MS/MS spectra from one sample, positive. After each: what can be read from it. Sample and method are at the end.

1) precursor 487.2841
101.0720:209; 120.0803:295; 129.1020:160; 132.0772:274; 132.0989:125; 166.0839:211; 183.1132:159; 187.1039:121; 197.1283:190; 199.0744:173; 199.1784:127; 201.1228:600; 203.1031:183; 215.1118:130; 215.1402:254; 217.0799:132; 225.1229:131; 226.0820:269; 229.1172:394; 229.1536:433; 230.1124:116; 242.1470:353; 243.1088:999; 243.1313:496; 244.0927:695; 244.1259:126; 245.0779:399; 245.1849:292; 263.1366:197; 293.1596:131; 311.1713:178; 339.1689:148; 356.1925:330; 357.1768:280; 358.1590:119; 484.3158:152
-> Low-mass fragments fit 129.1020 C6H13N2O+, 120.0803 C8H10N+. Retention 3.4 min.

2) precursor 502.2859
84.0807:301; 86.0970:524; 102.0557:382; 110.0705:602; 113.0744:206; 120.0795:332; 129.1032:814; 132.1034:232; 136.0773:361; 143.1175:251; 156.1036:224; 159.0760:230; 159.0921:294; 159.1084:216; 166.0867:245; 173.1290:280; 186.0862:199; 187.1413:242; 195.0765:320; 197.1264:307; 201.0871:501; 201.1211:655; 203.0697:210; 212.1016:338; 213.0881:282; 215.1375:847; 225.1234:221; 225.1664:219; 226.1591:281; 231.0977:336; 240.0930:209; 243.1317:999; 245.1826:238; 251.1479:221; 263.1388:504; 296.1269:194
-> Ion formula probably C22H40N5O8+. This scan alone may not settle the call. (p = 0.87). Retention 3.4 min.
Peak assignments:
84.0807: C5H10N+
86.0970: C5H12N+
102.0557: C4H8NO2+
110.0705: C5H8N3+
120.0795: C8H10N+
143.1175: C7H15N2O+
159.0760: C6H11N2O3+
159.0921: C10H11N2+
166.0867: C9H12NO2+
173.1290: C8H17N2O2+
186.0862: C7H12N3O3+
195.0765: C9H11N2O3+
197.1264: C8H15N5O+•
201.0871: C8H13N2O4+
203.0697: C12H11O3+
212.1016: C9H14N3O3+
225.1234: C11H17N2O3+
226.1591: C16H20N+
231.0977: C9H15N2O5+
240.0930: C5H14N5O6+
243.1317: C9H17N5O3+•
251.1479: C11H23O6+
263.1388: C14H19N2O3+

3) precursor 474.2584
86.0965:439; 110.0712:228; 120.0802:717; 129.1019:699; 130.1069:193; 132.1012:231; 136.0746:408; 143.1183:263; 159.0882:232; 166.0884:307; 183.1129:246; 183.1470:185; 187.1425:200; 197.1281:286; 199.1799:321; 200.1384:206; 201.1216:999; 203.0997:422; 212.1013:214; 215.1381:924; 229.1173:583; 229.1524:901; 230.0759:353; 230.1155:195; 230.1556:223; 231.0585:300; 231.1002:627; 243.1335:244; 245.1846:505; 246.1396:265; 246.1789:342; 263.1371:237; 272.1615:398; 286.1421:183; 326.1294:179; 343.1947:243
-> Ion formula probably C25H36N3O6+. The call may need more than this one scan. (p = 0.70). Retention 3.5 min.
Peak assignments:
86.0965: C5H12N+
110.0712: C5H8N3+
120.0802: C8H10N+
129.1019: C6H13N2O+
132.1012: C6H14NO2+
136.0746: C8H10NO+
143.1183: C7H15N2O+
183.1129: C9H15N2O2+
197.1281: C10H17N2O2+
199.1799: C11H23N2O+
200.1384: C9H18N3O2+
215.1381: C10H19N2O3+
229.1173: C10H17N2O4+
230.0759: C8H12N3O5+
231.1002: C14H15O3+
243.1335: C11H19N2O4+
245.1846: C12H25N2O3+
246.1396: C19H18+•
286.1421: C17H20NO3+
326.1294: C23H18O2+•

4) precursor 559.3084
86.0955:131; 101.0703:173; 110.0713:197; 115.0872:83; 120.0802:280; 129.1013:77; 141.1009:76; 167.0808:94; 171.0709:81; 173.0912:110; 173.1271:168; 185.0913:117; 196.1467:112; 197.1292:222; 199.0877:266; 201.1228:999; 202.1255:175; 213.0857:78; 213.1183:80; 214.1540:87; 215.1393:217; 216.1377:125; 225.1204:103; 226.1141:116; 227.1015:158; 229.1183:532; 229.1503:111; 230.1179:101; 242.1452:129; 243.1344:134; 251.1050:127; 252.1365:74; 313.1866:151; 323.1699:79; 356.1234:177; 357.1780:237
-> Ion formula probably C24H43N6O9+. This scan alone may not settle the call. (p = 0.69). Retention 3.4 min.
Peak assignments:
86.0955: C5H12N+
101.0703: C4H9N2O+
110.0713: C5H8N3+
115.0872: C5H11N2O+
120.0802: C8H10N+
129.1013: C6H13N2O+
167.0808: C8H11N2O2+
173.0912: C7H13N2O3+
173.1271: C8H17N2O2+
185.0913: C8H13N2O3+
201.1228: C9H17N2O3+
213.0857: C9H13N2O4+
213.1183: C5H17N4O5+
214.1540: C10H20N3O2+
215.1393: C10H19N2O3+
216.1377: C14H18NO+
226.1141: C5H16N5O5+
227.1015: C10H15N2O4+
230.1179: C14H16NO2+
242.1452: C6H20N5O5+
243.1344: C12H15N6+
313.1866: C14H25N4O4+
357.1780: C17H27NO7+•

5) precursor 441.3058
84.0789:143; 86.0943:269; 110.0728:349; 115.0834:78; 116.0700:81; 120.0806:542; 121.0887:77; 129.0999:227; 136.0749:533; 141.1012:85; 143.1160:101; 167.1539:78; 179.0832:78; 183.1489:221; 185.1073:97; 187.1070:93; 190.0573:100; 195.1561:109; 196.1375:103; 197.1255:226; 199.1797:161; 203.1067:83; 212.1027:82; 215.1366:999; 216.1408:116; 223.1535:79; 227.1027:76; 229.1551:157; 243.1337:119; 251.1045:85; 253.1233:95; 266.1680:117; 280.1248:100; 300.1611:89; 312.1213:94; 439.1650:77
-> Ion formula probably C22H41N4O5+. Retention 3.5 min.

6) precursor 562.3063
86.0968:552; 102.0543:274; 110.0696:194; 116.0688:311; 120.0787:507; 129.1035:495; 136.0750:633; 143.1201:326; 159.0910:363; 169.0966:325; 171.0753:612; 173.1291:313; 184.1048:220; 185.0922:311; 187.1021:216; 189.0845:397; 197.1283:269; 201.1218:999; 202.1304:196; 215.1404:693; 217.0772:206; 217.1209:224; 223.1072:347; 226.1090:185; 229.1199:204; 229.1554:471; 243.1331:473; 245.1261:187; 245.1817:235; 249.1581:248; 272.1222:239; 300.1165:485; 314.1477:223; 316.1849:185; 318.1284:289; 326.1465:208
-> Ion formula probably C24H44N5O10+. This scan alone may not settle the call. (p = 0.71). Retention 3.5 min.
Peak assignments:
86.0968: C5H12N+
102.0543: C4H8NO2+
136.0750: C8H10NO+
159.0910: C10H11N2+
169.0966: C8H13N2O2+
171.0753: C7H11N2O3+
185.0922: C8H13N2O3+
197.1283: C10H17N2O2+
215.1404: C13H17N3+•
217.1209: C14H17O2+
223.1072: C11H15N2O3+
226.1090: C12H12N5+
229.1199: C13H15N3O+•
243.1331: C11H19N2O4+
316.1849: C14H26N3O5+
318.1284: C12H20N3O7+
326.1465: C15H22N2O6+•

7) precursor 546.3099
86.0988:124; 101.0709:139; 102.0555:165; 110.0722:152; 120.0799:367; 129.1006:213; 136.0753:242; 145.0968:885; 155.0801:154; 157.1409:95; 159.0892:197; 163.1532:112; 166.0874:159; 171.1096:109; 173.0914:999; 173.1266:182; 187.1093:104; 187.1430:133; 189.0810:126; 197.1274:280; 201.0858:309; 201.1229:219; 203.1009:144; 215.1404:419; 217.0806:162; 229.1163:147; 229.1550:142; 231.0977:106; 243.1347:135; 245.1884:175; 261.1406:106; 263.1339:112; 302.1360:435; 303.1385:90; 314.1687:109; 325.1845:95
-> Low-mass fragments fit 173.0914 C7H13N2O3+, 145.0968 C6H13N2O2+, 136.0753 C8H10NO+, 120.0799 C8H10N+, 101.0709 C4H9N2O+. Retention 3.4 min.

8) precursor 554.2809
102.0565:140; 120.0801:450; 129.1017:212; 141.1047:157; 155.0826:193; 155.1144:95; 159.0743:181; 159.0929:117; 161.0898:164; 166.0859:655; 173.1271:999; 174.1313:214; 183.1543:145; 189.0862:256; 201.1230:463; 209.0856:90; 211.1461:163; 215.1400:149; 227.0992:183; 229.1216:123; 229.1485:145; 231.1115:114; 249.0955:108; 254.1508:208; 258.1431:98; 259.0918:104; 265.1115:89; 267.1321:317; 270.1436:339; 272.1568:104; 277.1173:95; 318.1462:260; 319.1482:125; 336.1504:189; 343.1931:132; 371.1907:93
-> Ion C25H40N5O9+, likely [M+H]+ of C25H39N5O9; structure open. (p = 0.76). Retention 3.4 min.
Peak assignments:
120.0801: C8H10N+
129.1017: C6H13N2O+
166.0859: C9H12NO2+
173.1271: C8H17N2O2+
189.0862: C7H13N2O4+
201.1230: C9H17N2O3+
229.1216: C15H17O2+
231.1115: C13H15N2O2+
249.0955: C10H17O7+
254.1508: C14H22O4+•
259.0918: C10H15N2O6+
267.1321: C11H17N5O3+•
270.1436: C12H20N3O4+
277.1173: C14H17N2O4+
318.1462: C18H22O5+•
336.1504: C11H22N5O7+
371.1907: C16H27N4O6+

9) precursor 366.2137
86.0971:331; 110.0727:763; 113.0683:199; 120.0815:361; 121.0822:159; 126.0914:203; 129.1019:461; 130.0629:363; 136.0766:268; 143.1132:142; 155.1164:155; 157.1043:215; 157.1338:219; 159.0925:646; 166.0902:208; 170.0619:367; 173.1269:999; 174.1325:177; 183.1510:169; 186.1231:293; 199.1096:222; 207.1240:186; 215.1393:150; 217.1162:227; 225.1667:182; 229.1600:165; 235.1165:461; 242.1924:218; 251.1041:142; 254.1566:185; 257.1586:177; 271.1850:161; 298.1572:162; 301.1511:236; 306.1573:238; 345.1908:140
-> Low-mass fragments fit 129.1019 C6H13N2O+, 126.0914 C7H12NO+. Retention 3.4 min.

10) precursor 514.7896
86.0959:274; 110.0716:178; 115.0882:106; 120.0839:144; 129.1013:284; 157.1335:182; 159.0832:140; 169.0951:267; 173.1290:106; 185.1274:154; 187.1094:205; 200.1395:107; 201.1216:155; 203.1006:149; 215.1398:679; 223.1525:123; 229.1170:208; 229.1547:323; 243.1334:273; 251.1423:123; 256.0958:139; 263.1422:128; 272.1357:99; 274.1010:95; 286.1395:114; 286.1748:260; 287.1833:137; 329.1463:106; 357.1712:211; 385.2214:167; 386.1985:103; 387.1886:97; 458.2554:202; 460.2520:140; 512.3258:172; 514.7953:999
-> Low-mass fragments fit 157.1335 C8H17N2O+, 86.0959 C5H12N+. Retention 3.5 min.

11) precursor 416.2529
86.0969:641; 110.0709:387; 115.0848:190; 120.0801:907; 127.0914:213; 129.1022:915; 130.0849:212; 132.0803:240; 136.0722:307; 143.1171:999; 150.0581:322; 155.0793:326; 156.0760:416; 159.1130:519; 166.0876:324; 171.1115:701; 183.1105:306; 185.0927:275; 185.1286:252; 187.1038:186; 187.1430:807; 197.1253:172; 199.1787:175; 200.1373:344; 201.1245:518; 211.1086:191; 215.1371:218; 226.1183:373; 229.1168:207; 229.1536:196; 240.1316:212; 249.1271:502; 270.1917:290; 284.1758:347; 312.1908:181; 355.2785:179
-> Low-mass fragments fit 156.0760 C6H10N3O2+, 143.1171 C7H15N2O+, 132.0803 C9H10N+, 129.1022 C6H13N2O+, 120.0801 C8H10N+, 110.0709 C5H8N3+. Retention 3.4 min.

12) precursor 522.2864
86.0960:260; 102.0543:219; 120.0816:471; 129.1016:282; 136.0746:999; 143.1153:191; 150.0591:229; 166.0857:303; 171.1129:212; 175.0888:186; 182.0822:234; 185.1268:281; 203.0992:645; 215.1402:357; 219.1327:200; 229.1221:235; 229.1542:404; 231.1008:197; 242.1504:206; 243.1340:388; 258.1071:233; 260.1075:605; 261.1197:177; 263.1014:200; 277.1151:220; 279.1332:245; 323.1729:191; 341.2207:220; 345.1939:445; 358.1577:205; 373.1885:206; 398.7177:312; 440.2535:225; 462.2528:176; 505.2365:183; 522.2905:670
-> Low-mass fragments fit 171.1129 C8H15N2O2+, 129.1016 C6H13N2O+, 102.0543 C4H8NO2+, 86.0960 C5H12N+. Retention 3.4 min.

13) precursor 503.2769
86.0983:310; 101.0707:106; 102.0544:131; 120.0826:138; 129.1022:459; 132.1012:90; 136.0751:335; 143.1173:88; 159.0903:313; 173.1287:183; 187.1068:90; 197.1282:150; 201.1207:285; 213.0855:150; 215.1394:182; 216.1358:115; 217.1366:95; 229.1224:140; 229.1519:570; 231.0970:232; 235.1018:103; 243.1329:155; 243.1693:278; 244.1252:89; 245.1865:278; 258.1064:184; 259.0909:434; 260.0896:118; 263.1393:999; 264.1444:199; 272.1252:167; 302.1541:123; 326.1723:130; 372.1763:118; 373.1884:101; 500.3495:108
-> Low-mass fragments fit 143.1173 C7H15N2O+, 136.0751 C8H10NO+, 132.1012 C6H14NO2+, 129.1022 C6H13N2O+, 102.0544 C4H8NO2+, 101.0707 C4H9N2O+. Retention 3.5 min.

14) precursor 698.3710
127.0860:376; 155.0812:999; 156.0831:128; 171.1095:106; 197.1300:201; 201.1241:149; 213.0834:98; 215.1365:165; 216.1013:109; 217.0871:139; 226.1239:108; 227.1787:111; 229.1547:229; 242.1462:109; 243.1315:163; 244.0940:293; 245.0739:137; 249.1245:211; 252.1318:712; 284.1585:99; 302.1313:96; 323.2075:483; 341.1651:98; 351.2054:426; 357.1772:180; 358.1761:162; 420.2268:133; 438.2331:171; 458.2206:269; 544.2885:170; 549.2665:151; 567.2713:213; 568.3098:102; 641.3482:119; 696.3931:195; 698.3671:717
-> Ion C31H52N7O11+, likely [M+H]+ of C31H51N7O11; structure open. (p = 0.71). Retention 3.4 min.
Peak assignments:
127.0860: C6H11N2O+
155.0812: C7H11N2O2+
216.1013: C13H14NO2+
217.0871: C16H11N+•
227.1787: C17H23+
229.1547: C11H21N2O3+
242.1462: C6H20N5O5+
243.1315: C9H17N5O3+•
244.0940: C10H10N7O+
249.1245: C16H15N3+•
323.2075: C16H27N4O3+
351.2054: C22H27N2O2+
357.1772: C17H27NO7+•
641.3482: C29H49N6O10+ loss of C2H3NO
698.3671: C31H52N7O11+ (precursor)

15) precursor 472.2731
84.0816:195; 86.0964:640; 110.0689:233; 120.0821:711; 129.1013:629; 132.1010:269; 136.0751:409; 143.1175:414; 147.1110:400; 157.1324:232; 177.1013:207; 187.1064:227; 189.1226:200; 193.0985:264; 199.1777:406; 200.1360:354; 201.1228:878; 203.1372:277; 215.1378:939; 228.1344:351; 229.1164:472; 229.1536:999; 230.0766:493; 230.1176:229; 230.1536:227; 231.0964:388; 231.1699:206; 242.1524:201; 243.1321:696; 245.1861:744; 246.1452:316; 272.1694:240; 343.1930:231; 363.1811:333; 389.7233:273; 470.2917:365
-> Ion formula probably C20H42NO11+. The call may need more than this one scan. Much of the strong signal is not assigned to this ion. Retention 3.5 min.

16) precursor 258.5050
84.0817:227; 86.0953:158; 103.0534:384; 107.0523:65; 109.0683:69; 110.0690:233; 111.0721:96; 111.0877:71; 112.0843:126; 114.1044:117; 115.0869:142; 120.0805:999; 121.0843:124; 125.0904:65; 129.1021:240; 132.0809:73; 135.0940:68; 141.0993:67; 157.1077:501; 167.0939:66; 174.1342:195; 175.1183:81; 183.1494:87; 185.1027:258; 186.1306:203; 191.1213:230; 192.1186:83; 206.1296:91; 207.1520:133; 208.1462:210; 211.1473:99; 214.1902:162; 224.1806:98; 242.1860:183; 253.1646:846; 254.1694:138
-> No annotation. Retention 3.5 min.

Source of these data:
Organism or sample type: Homo sapiens
MS platform: maXis
Study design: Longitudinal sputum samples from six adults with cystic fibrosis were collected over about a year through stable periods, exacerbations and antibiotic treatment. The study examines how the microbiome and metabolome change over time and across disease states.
Clinical group: cystic fibrosis
Material: sputum
Extract: ethyl acetate and methanol
Method: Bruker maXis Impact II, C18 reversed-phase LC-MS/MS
Title: Longitudinal CF Sputum Samples
